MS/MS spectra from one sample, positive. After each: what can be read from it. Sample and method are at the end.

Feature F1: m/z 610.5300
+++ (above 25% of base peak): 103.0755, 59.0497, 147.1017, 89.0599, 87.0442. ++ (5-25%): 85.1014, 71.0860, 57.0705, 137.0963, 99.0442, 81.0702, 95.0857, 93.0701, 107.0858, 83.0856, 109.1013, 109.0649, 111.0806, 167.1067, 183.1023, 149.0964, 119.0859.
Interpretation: Fragments with one fitting formula: 137.0963 C9H13O+, 119.0859 C9H11+, 109.1013 C8H13+, 107.0858 C8H11+, 103.0755 C5H11O2+, 99.0442 C5H7O2+, 95.0857 C7H11+, 93.0701 C7H9+, 89.0599 C4H9O2+, 87.0442 C4H7O2+, 85.1014 C6H13+, 83.0856 C6H11+, 81.0702 C6H9+, 71.0860 C5H11+, 59.0497 C3H7O+, 57.0705 C4H9+. Often a marker: 89.0599 (polyethylene glycol unit); isomers are possible. Ranked ion formulas (unconfirmed): C37H73NO3P+ (score 0.10, explains 100%). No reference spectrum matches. Observed at 6.5 min.

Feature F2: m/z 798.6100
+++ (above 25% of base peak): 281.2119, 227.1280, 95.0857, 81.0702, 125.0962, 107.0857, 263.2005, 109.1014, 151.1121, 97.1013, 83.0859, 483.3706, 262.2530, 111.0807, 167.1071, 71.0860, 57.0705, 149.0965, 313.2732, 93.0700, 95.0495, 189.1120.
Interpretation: Fragments with one fitting formula: 151.1121 C10H15O+, 111.0807 C7H11O+, 109.1014 C8H13+, 107.0857 C8H11+, 97.1013 C7H13+, 95.0857 C7H11+, 95.0495 C6H7O+, 93.0700 C7H9+, 83.0859 C6H11+, 81.0702 C6H9+, 71.0860 C5H11+, 57.0705 C4H9+. No confident formula. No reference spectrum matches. Observed at 6.4 min.

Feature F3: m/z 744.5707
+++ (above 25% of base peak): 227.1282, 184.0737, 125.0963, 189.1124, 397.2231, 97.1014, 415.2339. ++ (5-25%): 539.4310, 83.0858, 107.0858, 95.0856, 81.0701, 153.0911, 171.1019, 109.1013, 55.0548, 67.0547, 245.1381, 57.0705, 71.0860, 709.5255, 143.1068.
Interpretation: Fragments with one fitting formula: 171.1019 C9H15O3+, 109.1013 C8H13+, 107.0858 C8H11+, 97.1014 C7H13+, 95.0856 C7H11+, 83.0858 C6H11+, 81.0701 C6H9+, 71.0860 C5H11+, 67.0547 C5H7+, 57.0705 C4H9+, 55.0548 C4H7+. No confident formula. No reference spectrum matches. Observed at 6.4 min.

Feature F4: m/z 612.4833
+++ (above 25% of base peak): 293.1747 [C17H25O4+], 149.0965, 167.1070 [C10H15O2+], 195.1019 [C11H15O3+], 183.1020 [C10H15O3+], 275.1643 [C17H23O3+], 121.1014, 111.0806 [C7H11O+]. ++ (5-25%): 81.0702 [C6H9+], 233.1536 [C15H21O2+], 577.4474 [C35H61O6+], 109.1014 [C8H13+], 99.0442 [C5H7O2+], 95.0856 [C7H11+], 107.0857 [C8H11+], 93.0702 [C7H9+], 165.0916 [C10H13O2+], 125.0963, 119.0856 [C9H11+], 137.0966 [C9H13O+], 57.0705 [C4H9+], 151.1123 [C10H15O+].
Interpretation: Best ion formula, uncertain: C35H66NO7+. Another ion of the same compound would help confirm this. Observed at 6.5 min.

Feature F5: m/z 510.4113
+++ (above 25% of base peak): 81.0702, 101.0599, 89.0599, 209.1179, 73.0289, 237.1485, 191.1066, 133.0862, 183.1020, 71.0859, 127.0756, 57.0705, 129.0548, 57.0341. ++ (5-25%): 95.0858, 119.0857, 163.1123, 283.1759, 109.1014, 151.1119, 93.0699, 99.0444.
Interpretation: Fragments with one fitting formula: 163.1123 C11H15O+, 129.0548 C6H9O3+, 127.0756 C7H11O2+, 119.0857 C9H11+, 109.1014 C8H13+, 101.0599 C5H9O2+, 99.0444 C5H7O2+, 95.0858 C7H11+, 93.0699 C7H9+, 89.0599 C4H9O2+, 81.0702 C6H9+, 73.0289 C3H5O2+, 71.0859 C5H11+, 57.0705 C4H9+, 57.0341 C3H5O+. Often a marker: 89.0599 (polyethylene glycol unit); isomers are possible. No confident formula. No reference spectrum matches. Observed at 6.4 min.

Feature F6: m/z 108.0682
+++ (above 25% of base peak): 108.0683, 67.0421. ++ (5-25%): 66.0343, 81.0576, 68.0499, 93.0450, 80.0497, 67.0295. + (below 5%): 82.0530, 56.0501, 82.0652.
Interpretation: Losses from the precursor: HCN to 81.0576. Fragments with one fitting formula: 93.0450 C5H5N2+, 80.0497 C5H6N+, 68.0499 C4H6N+, 67.0295 C3H3N2+, 66.0343 C4H4N+. No confident formula. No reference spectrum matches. Observed at 6.5 min.

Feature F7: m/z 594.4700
+++ (above 25% of base peak): 183.1020 [C10H15O3+], 293.1744 [C17H25O4+], 149.0965, 165.0912 [C10H13O2+], 93.0701 [C7H9+], 81.0703 [C6H9+], 107.0857 [C8H11+], 181.0862 [C10H13O3+], 99.0443 [C5H7O2+], 275.1643 [C17H23O3+], 119.0858 [C9H11+], 121.1013, 133.1012, 109.1013 [C8H13+], 95.0858 [C7H11+], 109.0651 [C7H9O+]. ++ (5-25%): 147.1170 [C11H15+], 167.1069 [C10H15O2+], 137.0963 [C9H13O+], 125.0599 [C7H9O2+], 105.0701 [C8H9+], 123.0806.
Interpretation: C35H64NO6+; most likely C35H60O6 as [M+NH4]+. No structure assigned. A better scan would help confirm this. Observed at 6.4 min.

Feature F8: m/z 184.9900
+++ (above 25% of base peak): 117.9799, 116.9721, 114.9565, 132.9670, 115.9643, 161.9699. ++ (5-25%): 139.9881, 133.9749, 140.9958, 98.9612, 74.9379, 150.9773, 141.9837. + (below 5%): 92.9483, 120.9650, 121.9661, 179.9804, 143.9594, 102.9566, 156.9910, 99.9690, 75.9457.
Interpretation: Reads as inorganic or metal-containing ion. Observed at 6.5 min.

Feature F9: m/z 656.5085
+++ (above 25% of base peak): 411.3628, 291.1594 [C17H23O4+], 81.0702 [C6H9+], 412.3667, 99.0443 [C5H7O2+], 401.2305, 183.1018 [C10H15O3+], 149.0965, 95.0856 [C7H11+], 121.1015, 227.1277 [C12H19O4+], 125.0962, 167.1070 [C10H15O2+], 107.0858 [C8H11+], 165.0912 [C10H13O2+], 109.1014 [C8H13+], 111.0807 [C7H11O+], 109.0652 [C7H9O+]. ++ (5-25%): 57.0705 [C4H9+], 93.0699 [C7H9+], 95.0492 [C6H7O+], 309.1680.
Interpretation: Ion formula C37H70NO8+; adduct and structure open. Class: Fatty Acyls. A better scan would help confirm this. Observed at 6.5 min.

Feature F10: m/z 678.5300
+++ (above 25% of base peak): 361.2381 [C22H33O4+], 153.0911 [C9H13O2+], 209.1173 [C12H17O3+], 264.2688 [C18H34N+], 267.1590 [C15H23O4+], 297.1696 [C16H25O5+], 183.1019 [C10H15O3+], 151.1121 [C10H15O+], 95.0858 [C7H11+], 109.0650 [C7H9O+], 149.0961, 141.0911 [C8H13O2+], 133.1015, 139.0758 [C8H11O2+], 81.0702 [C6H9+], 167.1071 [C10H15O2+], 93.0700 [C7H9+], 107.0857 [C8H11+], 111.0806 [C7H11O+], 121.1013, 119.0857 [C9H11+], 165.0915 [C10H13O2+].
Interpretation: Best ion formula, uncertain: C40H72NO7+. Observed at 6.4 min.

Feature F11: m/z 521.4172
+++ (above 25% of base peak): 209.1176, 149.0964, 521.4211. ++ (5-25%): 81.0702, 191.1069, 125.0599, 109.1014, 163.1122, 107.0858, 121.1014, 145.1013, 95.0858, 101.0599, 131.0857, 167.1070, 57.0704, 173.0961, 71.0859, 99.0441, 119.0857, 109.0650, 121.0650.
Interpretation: Fragments with one fitting formula: 163.1122 C11H15O+, 145.1013 C11H13+, 131.0857 C10H11+, 125.0599 C7H9O2+, 121.0650 C8H9O+, 119.0857 C9H11+, 109.1014 C8H13+, 109.0650 C7H9O+, 107.0858 C8H11+, 101.0599 C5H9O2+, 95.0858 C7H11+, 81.0702 C6H9+, 71.0859 C5H11+, 57.0704 C4H9+. Ranked ion formulas (unconfirmed): C27H57N2O7+ (score 0.31, explains 100%); C32H57O5+ (score 0.30, explains 100%). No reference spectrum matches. Observed at 6.4 min.

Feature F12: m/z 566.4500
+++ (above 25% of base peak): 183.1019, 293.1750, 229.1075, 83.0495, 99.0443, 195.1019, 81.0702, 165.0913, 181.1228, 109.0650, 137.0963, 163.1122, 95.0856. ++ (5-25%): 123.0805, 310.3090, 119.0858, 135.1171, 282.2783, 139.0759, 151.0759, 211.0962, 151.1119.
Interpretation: Fragments with one fitting formula: 163.1122 C11H15O+, 151.1119 C10H15O+, 137.0963 C9H13O+, 135.1171 C10H15+, 119.0858 C9H11+, 109.0650 C7H9O+, 99.0443 C5H7O2+, 95.0856 C7H11+, 83.0495 C5H7O+, 81.0702 C6H9+. No confident formula. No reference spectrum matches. Observed at 6.4 min.

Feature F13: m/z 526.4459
+++ (above 25% of base peak): 99.0442 [C5H7O2+], 179.1069 [C11H15O2+], 119.0857 [C9H11+], 133.1014, 211.1332 [C12H19O3+], 193.1226 [C12H17O2+], 175.1120 [C12H15O+], 81.0702 [C6H9+], 137.0963 [C9H13O+], 101.0599 [C5H9O2+], 113.0598 [C6H9O2+], 197.1174 [C11H17O3+], 85.0650 [C5H9O+], 141.0547 [C7H9O3+], 95.0857 [C7H11+]. ++ (5-25%): 109.1014 [C8H13+], 151.1120 [C10H15O+], 129.0548 [C6H9O3+], 147.1171 [C11H15+], 161.0963 [C11H13O+], 93.0699 [C7H9+], 105.0699 [C8H9+].
Interpretation: Best ion formula, uncertain: C31H60NO5+. Observed at 6.5 min.

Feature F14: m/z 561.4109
+++ (above 25% of base peak): 561.4123 [C32H58NaO6+ (precursor)], 255.2318 [C16H31O2+]. ++ (5-25%): 283.2631 [C18H35O2+]. + (below 5%): 305.1708, 81.0701 [C6H9+], 57.0704 [C4H9+], 95.0856 [C7H11+], 237.2216 [C16H29O+], 93.0702 [C7H9+], 87.0442 [C4H7O2+], 107.0856 [C8H11+], 121.1013, 71.0860 [C5H11+], 149.0961, 97.0648 [C6H9O+], 277.1401 [C14H22NaO4+], 67.0547 [C5H7+], 69.0702 [C5H9+], 99.0439 [C5H7O2+], 125.0958, 183.1000 [C8H16NaO3+], 71.0497 [C4H7O+].
Interpretation: Best ion formula, uncertain: C32H58NaO6+. A better scan would help confirm this. Observed at 6.5 min.

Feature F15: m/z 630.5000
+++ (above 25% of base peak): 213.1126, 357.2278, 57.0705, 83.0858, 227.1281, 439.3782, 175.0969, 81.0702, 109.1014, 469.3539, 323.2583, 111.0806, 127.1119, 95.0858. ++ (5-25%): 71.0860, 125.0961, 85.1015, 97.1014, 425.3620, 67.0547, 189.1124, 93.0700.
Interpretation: Fragments with one fitting formula: 127.1119 C8H15O+, 111.0806 C7H11O+, 109.1014 C8H13+, 97.1014 C7H13+, 95.0858 C7H11+, 93.0700 C7H9+, 85.1015 C6H13+, 83.0858 C6H11+, 81.0702 C6H9+, 71.0860 C5H11+, 67.0547 C5H7+, 57.0705 C4H9+. No confident formula. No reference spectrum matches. Observed at 6.4 min.

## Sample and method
Source: Homo sapiens
MS platform: Q Exactive
Extract: ethanol-water (9:1)
Material: oral cavity
Clinical group: healthy
Method: C18 positive ESI, Q Exactive
Project: Amerindians UrbanizationGradient
